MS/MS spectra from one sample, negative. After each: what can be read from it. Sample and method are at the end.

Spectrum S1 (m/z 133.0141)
59.0135;100.0 C2H3O2- (C2H2O3 lost)
71.0135;99.3 C3H3O2- (CH2O3 lost)
115.0033;96.4 C4H3O4- (H2O lost)
133.0138;42.2 C4H5O5- (precursor)
83.0845;24.4
120.8629;20.1
65.0241;19.1
62.9609;18.0
[M-H]- of C4H6O5; best candidate, uncertain: Malic acid, O=C(O)CC(O)C(=O)O. Estimated probability 0.57. The spectrum may be mixed. tR 8.0 min. CE 35.
Ranked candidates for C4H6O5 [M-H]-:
- Malic acid, O=C(O)CC(O)C(=O)O: 0.57
- 2,3-dihydroxy-4-oxobutanoic acid, O=CC(O)C(O)C(=O)O: 0.13
- other: 0.30

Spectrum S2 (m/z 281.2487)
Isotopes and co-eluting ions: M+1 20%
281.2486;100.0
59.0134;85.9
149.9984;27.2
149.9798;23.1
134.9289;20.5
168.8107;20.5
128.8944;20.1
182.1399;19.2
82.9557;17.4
Best ion formula, uncertain: C18H33O2-. tR 8.1 min. CE 35.

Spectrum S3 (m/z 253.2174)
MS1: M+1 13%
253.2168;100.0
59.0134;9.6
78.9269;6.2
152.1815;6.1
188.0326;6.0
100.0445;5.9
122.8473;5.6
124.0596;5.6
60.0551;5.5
Best ion formula, uncertain: C16H29O2-. tR 8.1 min. CE 35.

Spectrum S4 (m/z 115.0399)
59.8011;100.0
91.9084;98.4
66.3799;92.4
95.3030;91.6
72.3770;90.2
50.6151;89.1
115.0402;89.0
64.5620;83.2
Composition C5H7O3-; not identified further. A better scan would help confirm this. Much of the strong signal is not assigned to this ion. The spectrum may be mixed. tR 8.1 min. CE 35.

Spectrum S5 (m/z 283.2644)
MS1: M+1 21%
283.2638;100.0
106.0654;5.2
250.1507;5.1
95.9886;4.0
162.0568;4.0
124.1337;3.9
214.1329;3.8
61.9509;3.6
Best ion formula, uncertain: C18H35O2-. tR 8.2 min. CE 35.

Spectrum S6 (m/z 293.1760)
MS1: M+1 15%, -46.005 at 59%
221.1547;100.0 C14H21O2- (C3H4O2 lost)
236.1052;69.7 C13H16O4-•
96.9691;57.5
220.1465;46.7 C14H20O2-•
111.8729;25.5
122.9149;20.8
224.8680;19.5
192.2382;19.2
97.0865;17.0
Composition C17H25O4-; not identified further. A better scan would help confirm this. Estimated probability 0.98. tR 8.1 min. CE 35.

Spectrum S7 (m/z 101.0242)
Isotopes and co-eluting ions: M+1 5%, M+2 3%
59.0136;100.0 C2H3O2- (C2H2O lost)
65.5753;22.0
60.2608;21.8
Composition C4H5O3-; not identified further. A better scan would help confirm this. Estimated probability 0.93. tR 8.1 min. CE 35.

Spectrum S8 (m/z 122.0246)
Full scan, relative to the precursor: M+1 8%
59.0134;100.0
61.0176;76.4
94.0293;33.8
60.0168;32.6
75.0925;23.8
C6H4NO2-; most likely C6H5NO2 as [M-H]-. No structure assigned. tR 8.1 min. CE 35.

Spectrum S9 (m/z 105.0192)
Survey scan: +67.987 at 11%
59.0135;100.0 C2H3O2- (CH2O2 lost)
Best ion formula, uncertain: C3H5O4-. Estimated probability 0.89. tR 8.1 min. CE 35.

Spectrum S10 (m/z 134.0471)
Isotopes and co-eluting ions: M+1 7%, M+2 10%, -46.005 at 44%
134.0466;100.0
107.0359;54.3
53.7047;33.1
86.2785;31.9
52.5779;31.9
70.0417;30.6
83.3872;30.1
Composition C5H4N5-; not identified further. A better scan would help confirm this. tR 8.1 min. CE 35.

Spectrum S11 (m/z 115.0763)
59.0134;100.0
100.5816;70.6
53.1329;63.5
Composition C6H11O2-; not identified further. A better scan would help confirm this. Much of the strong signal is not assigned to this ion. The spectrum may be mixed. tR 8.1 min. CE 35.

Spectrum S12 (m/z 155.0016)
59.0135;100.0 C2H3O2- (CH4O3S lost)
Best ion formula, uncertain: C3H7O5S-. The call may need more than this one scan. Estimated probability 0.78. tR 8.1 min. CE 35.
Ranked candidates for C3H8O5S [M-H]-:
- LLQ, O=S(=O)(O)CC(O)CO: 0.45
- 2,2-dihydroxypropane-1-sulfonic acid, CC(O)(O)CS(=O)(=O)O: 0.03
- other: 0.52

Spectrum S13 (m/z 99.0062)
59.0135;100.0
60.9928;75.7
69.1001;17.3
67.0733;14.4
Probably not a sample metabolite as such: salt cluster ion, C2H4O3Na-. A better scan would help confirm this. Estimated probability 0.95. The spectrum may be mixed. tR 8.1 min. CE 35.

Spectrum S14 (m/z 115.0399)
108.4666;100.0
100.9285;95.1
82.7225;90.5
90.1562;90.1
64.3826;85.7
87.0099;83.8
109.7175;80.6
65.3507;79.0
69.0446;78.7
Best ion formula, uncertain: C5H7O3-. A better scan would help confirm this. Much of the strong signal is not assigned to this ion. The spectrum may be mixed. tR 8.0 min. CE 35.

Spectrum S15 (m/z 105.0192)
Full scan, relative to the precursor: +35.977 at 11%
59.0135;100.0 C2H3O2- (CH2O2 lost)
Best ion formula, uncertain: C3H5O4-. A better scan would help confirm this. Estimated probability 0.88. tR 8.0 min. CE 35.

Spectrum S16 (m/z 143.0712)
59.0135;100.0 C2H3O2- (C5H8O lost)
61.0175;5.5
C7H11O3-; most likely C7H12O3 as [M-H]-. No structure assigned. Estimated probability 0.77. The spectrum may be mixed. tR 8.1 min. CE 35.

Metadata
Species: Vibrio cholerae
Mass spectrometer: Thermo Fusion Orbitrap
Sample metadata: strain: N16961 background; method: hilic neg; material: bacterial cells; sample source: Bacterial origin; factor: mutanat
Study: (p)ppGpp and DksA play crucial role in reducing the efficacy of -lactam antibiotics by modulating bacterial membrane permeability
